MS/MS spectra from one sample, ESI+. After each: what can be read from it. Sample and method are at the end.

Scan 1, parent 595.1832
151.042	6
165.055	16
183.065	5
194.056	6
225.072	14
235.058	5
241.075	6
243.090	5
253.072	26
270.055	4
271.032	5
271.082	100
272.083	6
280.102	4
Tentative composition C24H35O17+. Elutes at 182 s.
Peak formulas, by exact mass: 271.082: C12H15O7+ | 271.032: C7H11O11+ | 253.072: C12H13O6+ | 183.065: C9H11O4+ | 165.055: C9H9O3+

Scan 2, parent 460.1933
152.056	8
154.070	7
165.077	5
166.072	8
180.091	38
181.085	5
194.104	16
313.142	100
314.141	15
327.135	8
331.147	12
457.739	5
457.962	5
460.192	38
Tentatively 5-methyltetrahydrofolic acid, CN1c2c(nc(N)[nH]c2=O)NCC1CNc1ccc(C(=O)NC(CCC(=O)O)C(=O)O)cc1 (C20H25N7O6, [M+H]+). Elutes at 188 s.
Peak formulas, by exact mass: 460.192: C20H26N7O6+ precursor | 331.147: C12H21N5O6+• | 180.091: C9H12N2O2+• | 165.077: C7H9N4O+ | 154.070: C4H12NO5+
Possible structures for C20H25N7O6 [M+H]+ (probability): 5-methyltetrahydrofolic acid, CN1c2c(nc(N)[nH]c2=O)NCC1CNc1ccc(C(=O)NC(CCC(=O)O)C(=O)O)cc1: 0.65 | other: 0.35

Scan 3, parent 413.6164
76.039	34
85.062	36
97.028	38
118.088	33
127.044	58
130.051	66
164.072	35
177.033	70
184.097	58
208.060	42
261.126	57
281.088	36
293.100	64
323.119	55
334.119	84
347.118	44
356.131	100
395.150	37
Fragments with one fitting formula: 130.051 C5H8NO3+, 118.088 C5H12NO2+, 76.039 C2H6NO2+. Elutes at 188 s.

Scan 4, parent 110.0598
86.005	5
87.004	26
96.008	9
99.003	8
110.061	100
Tentative composition C6H8NO+. This scan alone may not settle the call. Elutes at 192 s.

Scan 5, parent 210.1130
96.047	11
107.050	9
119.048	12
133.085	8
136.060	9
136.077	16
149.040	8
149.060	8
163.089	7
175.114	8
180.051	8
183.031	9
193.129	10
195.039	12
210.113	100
The ion is C11H16NO3+. Elutes at 197 s.

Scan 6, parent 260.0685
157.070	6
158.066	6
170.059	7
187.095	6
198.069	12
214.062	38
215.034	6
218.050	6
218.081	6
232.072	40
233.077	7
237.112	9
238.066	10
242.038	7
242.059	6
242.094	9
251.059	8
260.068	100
Losses from the precursor: H2O to 242.059. Ranked ion formulas (unconfirmed): C12H10N3O4+ (29% of fragment height). Elutes at 197 s.

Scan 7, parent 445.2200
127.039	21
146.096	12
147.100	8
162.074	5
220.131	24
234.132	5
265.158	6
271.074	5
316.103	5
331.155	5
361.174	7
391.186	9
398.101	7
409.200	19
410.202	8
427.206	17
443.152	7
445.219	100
Losses from the precursor: 2 H2O to 409.200, C6H12O6 to 265.158. Fragments with one fitting formula: 146.096 C10H12N+. Elutes at 201 s.

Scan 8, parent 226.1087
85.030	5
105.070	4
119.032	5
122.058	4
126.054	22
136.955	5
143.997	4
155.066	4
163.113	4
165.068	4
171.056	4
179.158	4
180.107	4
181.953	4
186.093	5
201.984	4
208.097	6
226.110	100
Tentative composition C11H16NO4+. Elutes at 201 s.

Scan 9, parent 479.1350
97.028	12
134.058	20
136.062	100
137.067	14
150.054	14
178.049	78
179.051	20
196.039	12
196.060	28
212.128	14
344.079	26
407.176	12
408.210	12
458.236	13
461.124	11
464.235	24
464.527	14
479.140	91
Losses from the precursor: H2O to 461.124. Ranked ion formulas (unconfirmed): C27H19N4O5+ (66% of fragment height). Elutes at 201 s.

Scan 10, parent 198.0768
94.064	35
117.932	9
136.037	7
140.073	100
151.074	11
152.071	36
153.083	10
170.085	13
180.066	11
The ion is C9H12NO4+. This scan alone may not settle the call. Elutes at 203 s.

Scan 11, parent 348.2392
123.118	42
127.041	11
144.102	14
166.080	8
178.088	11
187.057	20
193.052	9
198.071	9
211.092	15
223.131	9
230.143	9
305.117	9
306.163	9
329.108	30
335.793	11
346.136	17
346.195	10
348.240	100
Fragments with one fitting formula: 123.118 C9H15+. Elutes at 206 s.

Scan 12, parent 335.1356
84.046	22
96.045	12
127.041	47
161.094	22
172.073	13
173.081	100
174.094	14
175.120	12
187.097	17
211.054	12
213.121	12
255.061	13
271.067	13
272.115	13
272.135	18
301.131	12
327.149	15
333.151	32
Fragments with one fitting formula: 96.045 C5H6NO+, 84.046 C4H6NO+. Often a marker: 84.046 (glutamate or glutamine fragment); isomers are possible. Elutes at 206 s.

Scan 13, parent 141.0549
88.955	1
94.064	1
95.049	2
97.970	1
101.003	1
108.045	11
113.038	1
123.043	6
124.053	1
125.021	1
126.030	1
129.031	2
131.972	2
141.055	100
The ion is C7H9O3+. This scan alone may not settle the call. Elutes at 210 s.

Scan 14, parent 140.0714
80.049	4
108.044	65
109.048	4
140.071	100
Ion C7H10NO2+, likely [M+H]+ of C7H9NO2; structure open. Elutes at 211 s.
Peak formulas, by exact mass: 140.071: C7H10NO2+ precursor | 108.044: C6H6NO+ (CH4O lost) | 80.049: C5H6N+ (C2H4O2 lost)

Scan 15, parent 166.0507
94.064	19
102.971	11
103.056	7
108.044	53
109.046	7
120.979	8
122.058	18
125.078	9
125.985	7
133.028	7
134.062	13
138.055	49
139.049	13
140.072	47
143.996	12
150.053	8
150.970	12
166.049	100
Ion C8H8NO3+, likely [M+H]+ of C8H7NO3; structure open. Elutes at 217 s.

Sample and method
Source: Mus musculus
Instrument: maXis
Treatment: poly I:C, no Streptococcus
Material: liver
Data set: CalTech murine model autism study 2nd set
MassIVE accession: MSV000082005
